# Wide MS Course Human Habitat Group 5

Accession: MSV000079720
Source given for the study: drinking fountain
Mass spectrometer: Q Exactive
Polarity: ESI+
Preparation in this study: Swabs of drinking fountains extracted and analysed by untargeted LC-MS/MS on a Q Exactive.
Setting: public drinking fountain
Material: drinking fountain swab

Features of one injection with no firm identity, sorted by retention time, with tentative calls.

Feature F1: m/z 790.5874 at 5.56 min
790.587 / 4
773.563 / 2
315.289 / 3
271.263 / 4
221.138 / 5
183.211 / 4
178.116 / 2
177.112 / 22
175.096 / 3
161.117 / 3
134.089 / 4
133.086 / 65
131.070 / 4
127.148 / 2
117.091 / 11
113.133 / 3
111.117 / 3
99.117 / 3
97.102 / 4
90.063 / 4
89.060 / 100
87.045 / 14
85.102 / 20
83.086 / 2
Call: Ion C39H84NO14+, likely [M+NH4]+ of C39H80O14; structure open.
Assigned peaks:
85.102 C6H13+
87.045 C4H7O2+
89.060 C4H9O2+
117.091 C6H13O2+
131.070 C6H11O3+
177.112 C8H17O4+
183.211 C13H27+
221.138 C10H21O5+
271.263 C17H35O2+
790.587 precursor
Chance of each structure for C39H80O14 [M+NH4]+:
CCCCCCCCCCCCCOCCOCCOCCOCCOCCOCCOCCOCCOCCOCCOCCOCCOCCO: 0.45
CC(C)CCCCCCCCCCOCCOCCOCCOCCOCCOCCOCCOCCOCCOCCOCCOCCOCCO: 0.05
something else: 0.50

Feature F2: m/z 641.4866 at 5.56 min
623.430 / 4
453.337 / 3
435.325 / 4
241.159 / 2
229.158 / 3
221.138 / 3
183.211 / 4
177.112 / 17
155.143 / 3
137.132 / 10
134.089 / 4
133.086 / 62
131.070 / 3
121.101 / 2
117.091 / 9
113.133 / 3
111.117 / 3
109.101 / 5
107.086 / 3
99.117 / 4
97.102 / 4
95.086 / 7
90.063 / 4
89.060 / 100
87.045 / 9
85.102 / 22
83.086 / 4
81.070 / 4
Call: Low-mass fragments fit 137.132 C10H17+, 117.091 C6H13O2+, 109.101 C8H13+, 95.086 C7H11+, 89.060 C4H9O2+, 87.045 C4H7O2+, 85.102 C6H13+. Commonly read as 89.060 (polyethylene glycol unit), though other structures fit.

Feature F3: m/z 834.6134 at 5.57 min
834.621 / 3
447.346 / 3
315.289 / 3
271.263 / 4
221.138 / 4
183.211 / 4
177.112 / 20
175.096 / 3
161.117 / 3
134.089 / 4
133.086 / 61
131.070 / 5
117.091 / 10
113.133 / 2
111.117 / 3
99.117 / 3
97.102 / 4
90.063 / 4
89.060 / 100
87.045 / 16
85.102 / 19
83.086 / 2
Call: Tentatively CCCCCCCCCCCCCOCCOCCOCCOCCOCCOCCOCCOCCOCCOCCOCCOCCOCCOCCO or a related isomer (C41H84O15, [M+NH4]+). Likely class: Organooxygen compounds.
Assigned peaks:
85.102 C6H13+
87.045 C4H7O2+
89.060 C4H9O2+
117.091 C6H13O2+
131.070 C6H11O3+
177.112 C8H17O4+
221.138 C10H21O5+
834.621 precursor
Chance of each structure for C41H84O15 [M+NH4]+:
CCCCCCCCCCCCCOCCOCCOCCOCCOCCOCCOCCOCCOCCOCCOCCOCCOCCOCCO: 0.37
CC(C)CCCCCCCCCCOCCOCCOCCOCCOCCOCCOCCOCCOCCOCCOCCOCCOCCOCCO: 0.05
something else: 0.58

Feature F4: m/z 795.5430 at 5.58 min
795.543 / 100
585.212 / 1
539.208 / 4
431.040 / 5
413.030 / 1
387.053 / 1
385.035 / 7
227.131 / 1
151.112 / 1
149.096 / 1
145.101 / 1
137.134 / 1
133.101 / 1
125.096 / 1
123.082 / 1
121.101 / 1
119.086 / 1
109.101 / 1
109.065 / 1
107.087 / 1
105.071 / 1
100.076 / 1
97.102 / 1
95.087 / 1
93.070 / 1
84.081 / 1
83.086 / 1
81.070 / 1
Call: Best ion formula, uncertain: C39H80NaO14+. This ion alone may not settle the call.

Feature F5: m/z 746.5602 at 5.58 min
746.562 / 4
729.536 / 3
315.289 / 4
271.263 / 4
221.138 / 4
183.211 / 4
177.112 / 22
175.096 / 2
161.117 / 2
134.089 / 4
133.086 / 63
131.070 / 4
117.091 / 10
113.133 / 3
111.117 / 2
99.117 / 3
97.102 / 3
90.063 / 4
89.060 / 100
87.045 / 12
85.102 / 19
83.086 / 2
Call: Tentatively CCCCCCCCCCCCCOCCOCCOCCOCCOCCOCCOCCOCCOCCOCCOCCOCCO or a related isomer (C37H76O13, [M+NH4]+).
Assigned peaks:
85.102 C6H13+
87.045 C4H7O2+
89.060 C4H9O2+
117.091 C6H13O2+
131.070 C6H11O3+
177.112 C8H17O4+
221.138 C10H21O5+
271.263 C17H35O2+
746.562 precursor
Chance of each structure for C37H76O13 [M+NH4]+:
CCCCCCCCCCCCCOCCOCCOCCOCCOCCOCCOCCOCCOCCOCCOCCOCCO: 0.37
CC(C)CCCCCCCCCCOCCOCCOCCOCCOCCOCCOCCOCCOCCOCCOCCOCCO: 0.04
something else: 0.59

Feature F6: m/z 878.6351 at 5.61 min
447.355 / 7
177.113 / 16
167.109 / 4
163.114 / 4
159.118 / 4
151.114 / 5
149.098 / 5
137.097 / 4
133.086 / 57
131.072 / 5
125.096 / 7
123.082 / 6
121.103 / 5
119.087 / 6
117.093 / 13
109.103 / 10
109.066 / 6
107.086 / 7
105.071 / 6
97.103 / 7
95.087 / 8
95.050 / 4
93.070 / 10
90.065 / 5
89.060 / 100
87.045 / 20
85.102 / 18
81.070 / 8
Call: Best ion formula, uncertain: C43H92NO16+.
Assigned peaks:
81.070 C6H9+
85.102 C6H13+
87.045 C4H7O2+
89.060 C4H9O2+
93.070 C7H9+
107.086 C8H11+
177.113 C8H17O4+
Chance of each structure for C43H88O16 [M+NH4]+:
CCCCCCCCCCCCCOCCOCCOCCOCCOCCOCCOCCOCCOCCOCCOCCOCCOCCOCCOCCO: 0.36
CC(C)CCCCCCCCCCOCCOCCOCCOCCOCCOCCOCCOCCOCCOCCOCCOCCOCCOCCOCCO: 0.07
something else: 0.57

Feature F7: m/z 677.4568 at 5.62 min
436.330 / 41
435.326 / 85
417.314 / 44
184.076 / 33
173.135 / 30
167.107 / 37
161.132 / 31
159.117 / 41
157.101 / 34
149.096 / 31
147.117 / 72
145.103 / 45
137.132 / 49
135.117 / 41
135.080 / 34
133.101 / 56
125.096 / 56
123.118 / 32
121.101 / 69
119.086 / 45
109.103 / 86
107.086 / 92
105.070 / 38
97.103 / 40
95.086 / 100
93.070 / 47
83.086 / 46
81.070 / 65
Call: Low-mass fragments fit 161.132 C12H17+, 159.117 C12H15+, 157.101 C12H13+, 147.117 C11H15+, 137.132 C10H17+, 135.117 C10H15+, 119.086 C9H11+, 107.086 C8H11+, 105.070 C8H9+, 95.086 C7H11+, 93.070 C7H9+, 83.086 C6H11+, 81.070 C6H9+.

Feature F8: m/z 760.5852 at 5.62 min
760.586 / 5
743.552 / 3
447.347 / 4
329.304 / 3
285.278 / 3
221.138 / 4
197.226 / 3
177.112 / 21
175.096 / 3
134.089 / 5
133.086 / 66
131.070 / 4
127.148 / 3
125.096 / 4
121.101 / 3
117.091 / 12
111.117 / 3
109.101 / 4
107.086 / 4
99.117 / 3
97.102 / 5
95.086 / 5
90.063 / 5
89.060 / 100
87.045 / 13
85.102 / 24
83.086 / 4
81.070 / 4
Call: Best ion formula, uncertain: C42H83NO8P+. This scan alone may not settle the call.
Assigned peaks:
83.086 C6H11+
85.102 C6H13+
87.045 C4H7O2+
95.086 C7H11+
97.102 C7H13+
117.091 C6H13O2+
131.070 C6H11O3+
760.586 precursor
Chance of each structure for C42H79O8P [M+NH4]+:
CCCCCCCCC=CCCCCCCCC(=O)OCC(COP(=O)(O)OCCC)OC(=O)CCCCCCCC=CCCCCCCCC: 0.09
CCCCCCCCCC=CCCCCCCCC(=O)OCC(COP(=O)(O)OC)OC(=O)CCCCCCCC=CCCCCCCCCC: 0.03
something else: 0.88
